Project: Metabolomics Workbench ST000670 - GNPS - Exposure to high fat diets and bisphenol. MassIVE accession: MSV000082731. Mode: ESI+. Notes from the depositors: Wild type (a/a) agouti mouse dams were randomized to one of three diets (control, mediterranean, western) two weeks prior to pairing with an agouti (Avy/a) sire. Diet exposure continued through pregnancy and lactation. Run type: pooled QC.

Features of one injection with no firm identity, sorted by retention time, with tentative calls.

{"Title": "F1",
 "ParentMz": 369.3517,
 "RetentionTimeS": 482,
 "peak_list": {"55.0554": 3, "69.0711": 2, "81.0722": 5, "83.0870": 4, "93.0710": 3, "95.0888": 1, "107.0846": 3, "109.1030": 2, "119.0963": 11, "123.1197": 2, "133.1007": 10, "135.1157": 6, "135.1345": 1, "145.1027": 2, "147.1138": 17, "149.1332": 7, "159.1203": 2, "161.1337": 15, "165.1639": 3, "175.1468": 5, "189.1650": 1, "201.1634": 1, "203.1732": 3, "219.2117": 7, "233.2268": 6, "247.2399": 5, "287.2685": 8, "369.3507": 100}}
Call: The ion is C27H45+.
Fragment ions: 369.3507 = precursor | 247.2399 = C18H31+ | 233.2268 = C17H29+ | 219.2117 = C16H27+ | 201.1634 = C15H21+ | 189.1650 = C14H21+ | 175.1468 = C13H19+ | 165.1639 = C12H21+ | 161.1337 = C12H17+ | 149.1332 = C11H17+ | 135.1157 = C10H15+ | 133.1007 = C10H13+ | 107.0846 = C8H11+ | 93.0710 = C7H9+ | 69.0711 = C5H9+ | 55.0554 = C4H7+

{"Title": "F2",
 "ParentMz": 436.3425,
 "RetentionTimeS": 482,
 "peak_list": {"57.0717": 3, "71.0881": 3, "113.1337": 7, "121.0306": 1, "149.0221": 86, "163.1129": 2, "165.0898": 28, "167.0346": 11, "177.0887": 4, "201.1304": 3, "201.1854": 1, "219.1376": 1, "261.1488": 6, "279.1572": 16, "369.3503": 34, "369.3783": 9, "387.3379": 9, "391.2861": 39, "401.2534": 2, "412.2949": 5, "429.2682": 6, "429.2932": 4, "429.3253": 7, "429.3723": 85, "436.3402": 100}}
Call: Tentative composition C26H46NO4+. This spectrum alone may not be enough to confirm it.
Fragment ions: 436.3402 = precursor | 391.2861 = C24H39O4+ | 279.1572 = C16H23O4+ | 167.0346 = C8H7O4+ | 165.0898 = C10H13O2+ | 149.0221 = C8H5O3+ | 113.1337 = C8H17+

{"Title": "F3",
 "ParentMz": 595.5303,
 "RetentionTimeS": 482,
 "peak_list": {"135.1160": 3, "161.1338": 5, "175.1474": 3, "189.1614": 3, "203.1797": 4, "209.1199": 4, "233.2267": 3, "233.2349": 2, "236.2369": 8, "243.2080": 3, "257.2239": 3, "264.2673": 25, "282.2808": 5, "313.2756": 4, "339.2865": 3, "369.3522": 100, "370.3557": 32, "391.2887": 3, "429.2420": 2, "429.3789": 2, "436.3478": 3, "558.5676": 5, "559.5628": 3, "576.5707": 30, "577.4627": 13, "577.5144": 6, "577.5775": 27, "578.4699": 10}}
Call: The ion is C37H71O5+. This scan alone may not settle the call. Some main peaks are unassigned, so the spectrum may be mixed.

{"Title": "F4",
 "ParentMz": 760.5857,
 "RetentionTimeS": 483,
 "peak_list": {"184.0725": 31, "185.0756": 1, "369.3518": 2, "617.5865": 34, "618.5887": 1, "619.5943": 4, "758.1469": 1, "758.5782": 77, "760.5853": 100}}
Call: The ion is C42H83NO8P+.

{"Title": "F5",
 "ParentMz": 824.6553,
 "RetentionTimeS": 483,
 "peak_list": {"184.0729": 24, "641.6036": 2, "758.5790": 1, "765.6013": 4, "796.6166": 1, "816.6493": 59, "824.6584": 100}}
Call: Tentative composition C48H91NO7P+.

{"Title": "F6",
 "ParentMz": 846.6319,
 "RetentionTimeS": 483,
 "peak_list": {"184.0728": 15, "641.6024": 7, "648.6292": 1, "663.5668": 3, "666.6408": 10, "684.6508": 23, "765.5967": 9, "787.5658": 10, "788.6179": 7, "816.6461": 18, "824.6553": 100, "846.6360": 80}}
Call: Tentative composition C48H90NNaO7P+. This scan alone may not settle the call.

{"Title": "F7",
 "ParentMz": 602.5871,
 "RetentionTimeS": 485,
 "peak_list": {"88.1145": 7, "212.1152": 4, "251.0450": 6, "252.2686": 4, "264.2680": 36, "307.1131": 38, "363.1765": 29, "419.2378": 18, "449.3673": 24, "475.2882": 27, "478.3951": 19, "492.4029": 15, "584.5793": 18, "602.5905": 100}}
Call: Tentative composition C40H76NO2+. This scan alone may not settle the call.

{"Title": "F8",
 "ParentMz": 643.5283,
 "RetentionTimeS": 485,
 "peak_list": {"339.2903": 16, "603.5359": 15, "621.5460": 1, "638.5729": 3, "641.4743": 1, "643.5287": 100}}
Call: Tentative composition C39H72NaO5+.
Fragment ions: 643.5287 = precursor | 339.2903 = C21H39O3+

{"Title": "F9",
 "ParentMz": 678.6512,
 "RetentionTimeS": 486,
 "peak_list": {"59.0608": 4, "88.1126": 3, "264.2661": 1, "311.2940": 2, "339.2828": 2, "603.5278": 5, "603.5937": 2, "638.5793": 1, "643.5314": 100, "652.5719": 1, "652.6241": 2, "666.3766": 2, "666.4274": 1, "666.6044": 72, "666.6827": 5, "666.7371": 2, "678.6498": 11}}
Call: Likely inorganic or metal-containing ion.

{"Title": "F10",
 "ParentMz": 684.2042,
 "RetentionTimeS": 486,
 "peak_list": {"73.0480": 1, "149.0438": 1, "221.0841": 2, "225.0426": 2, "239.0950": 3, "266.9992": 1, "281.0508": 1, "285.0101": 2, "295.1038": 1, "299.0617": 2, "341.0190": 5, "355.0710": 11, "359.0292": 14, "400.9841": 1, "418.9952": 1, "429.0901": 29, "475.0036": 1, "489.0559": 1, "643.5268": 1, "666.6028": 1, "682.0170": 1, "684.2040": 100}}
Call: Likely siloxane background ion.

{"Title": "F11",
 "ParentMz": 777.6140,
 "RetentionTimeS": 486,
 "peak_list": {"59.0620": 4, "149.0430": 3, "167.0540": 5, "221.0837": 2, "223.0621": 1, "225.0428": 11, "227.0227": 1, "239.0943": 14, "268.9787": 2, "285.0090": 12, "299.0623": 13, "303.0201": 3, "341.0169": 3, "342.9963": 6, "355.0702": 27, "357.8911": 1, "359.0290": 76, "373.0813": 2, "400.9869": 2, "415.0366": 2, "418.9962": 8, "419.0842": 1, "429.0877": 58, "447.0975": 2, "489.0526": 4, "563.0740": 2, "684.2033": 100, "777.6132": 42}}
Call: Likely siloxane background ion.

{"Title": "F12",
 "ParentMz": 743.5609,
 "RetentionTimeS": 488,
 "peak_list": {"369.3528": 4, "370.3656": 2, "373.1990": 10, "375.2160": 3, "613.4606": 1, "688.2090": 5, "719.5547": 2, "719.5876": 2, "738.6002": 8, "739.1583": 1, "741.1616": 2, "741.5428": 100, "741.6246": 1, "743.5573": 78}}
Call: Tentative formulas, best first: C49H75O5+, score 0.15. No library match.

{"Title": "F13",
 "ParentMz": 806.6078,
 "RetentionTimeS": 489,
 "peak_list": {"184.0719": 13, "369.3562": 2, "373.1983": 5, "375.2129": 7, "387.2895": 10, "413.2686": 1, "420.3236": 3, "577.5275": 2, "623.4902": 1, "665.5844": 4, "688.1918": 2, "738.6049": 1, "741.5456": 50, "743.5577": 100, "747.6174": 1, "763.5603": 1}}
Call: Tentative composition C45H86NNaO7P+. This ion alone may not settle the call.

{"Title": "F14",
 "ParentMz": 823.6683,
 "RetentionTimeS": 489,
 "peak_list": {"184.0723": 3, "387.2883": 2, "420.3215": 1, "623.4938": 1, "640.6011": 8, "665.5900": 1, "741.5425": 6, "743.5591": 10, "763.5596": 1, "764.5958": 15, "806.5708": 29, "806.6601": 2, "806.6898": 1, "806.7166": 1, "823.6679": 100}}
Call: The ion is C46H93N2NaO6P+.

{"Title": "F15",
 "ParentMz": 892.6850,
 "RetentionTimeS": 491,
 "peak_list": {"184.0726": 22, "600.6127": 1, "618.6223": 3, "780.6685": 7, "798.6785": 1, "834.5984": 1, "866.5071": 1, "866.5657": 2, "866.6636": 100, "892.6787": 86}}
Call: Tentative composition C52H95NO8P+. This scan alone may not settle the call.
Fragment ions: 892.6787 = precursor | 866.6636 = C50H93NO8P+ | 184.0726 = C5H15NO4P+

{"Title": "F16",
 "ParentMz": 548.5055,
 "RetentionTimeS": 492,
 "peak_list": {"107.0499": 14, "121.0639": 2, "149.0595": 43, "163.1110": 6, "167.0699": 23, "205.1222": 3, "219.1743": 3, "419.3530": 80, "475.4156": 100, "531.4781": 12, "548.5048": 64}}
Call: [M+NH4]+ of C35H62O3; probably Irganox 1076, CCCCCCCCCCCCCCCCCCOC(=O)CCc1cc(C(C)(C)C)c(O)c(C(C)(C)C)c1 or a near isomer.
Structure candidates for C35H62O3 [M+NH4]+, most likely first: Irganox 1076, CCCCCCCCCCCCCCCCCCOC(=O)CCc1cc(C(C)(C)C)c(O)c(C(C)(C)C)c1: 77% | octadecyl 3-(2,3-ditert-butyl-4-hydroxyphenyl)propanoate, CCCCCCCCCCCCCCCCCCOC(=O)CCc1ccc(O)c(C(C)(C)C)c1C(C)(C)C: 3% | not listed: 20%
Fragment ions: 548.5048 = precursor | 531.4781 = C35H63O3+ | 475.4156 = C31H55O3+ | 419.3530 = C27H47O3+ | 167.0699 = C9H11O3+ | 163.1110 = C11H15O+ | 149.0595 = C9H9O2+ | 107.0499 = C7H7O+

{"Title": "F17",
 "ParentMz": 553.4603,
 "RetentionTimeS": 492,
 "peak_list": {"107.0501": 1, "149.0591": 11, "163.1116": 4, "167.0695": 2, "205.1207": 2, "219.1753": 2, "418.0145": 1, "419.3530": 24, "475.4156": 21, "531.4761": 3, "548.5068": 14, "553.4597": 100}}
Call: [M+Na]+ of C35H62O3; probably Irganox 1076, CCCCCCCCCCCCCCCCCCOC(=O)CCc1cc(C(C)(C)C)c(O)c(C(C)(C)C)c1 or a near isomer. Class: Fatty Acyls. This ion alone may not settle the call.
Fragment ions: 553.4597 = precursor | 219.1753 = C15H23O+ | 167.0695 = C9H11O3+ | 163.1116 = C11H15O+ | 149.0591 = C9H9O2+

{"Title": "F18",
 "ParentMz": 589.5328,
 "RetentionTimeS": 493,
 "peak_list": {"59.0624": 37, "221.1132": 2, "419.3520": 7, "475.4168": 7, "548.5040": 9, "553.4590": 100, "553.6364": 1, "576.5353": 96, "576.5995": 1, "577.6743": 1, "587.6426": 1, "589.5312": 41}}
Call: The ion is C37H69N2O3+. This ion alone may not settle the call. Some main peaks are unassigned, so the spectrum may be mixed.

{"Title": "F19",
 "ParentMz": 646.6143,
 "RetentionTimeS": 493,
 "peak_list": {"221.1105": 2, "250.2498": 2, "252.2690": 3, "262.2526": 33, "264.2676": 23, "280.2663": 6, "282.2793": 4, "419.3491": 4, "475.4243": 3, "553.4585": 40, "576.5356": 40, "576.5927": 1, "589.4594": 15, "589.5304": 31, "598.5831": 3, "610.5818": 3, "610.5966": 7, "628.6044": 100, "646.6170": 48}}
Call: A weak lead: Cer 42:3;O2, C42H79NO3, [M+H]+.
Fragment ions: 646.6170 = precursor | 628.6044 = C42H78NO2+ | 610.5966 = C42H76NO+ | 576.5356 = C37H70NO3+ | 264.2676 = C18H34N+ | 262.2526 = C18H32N+
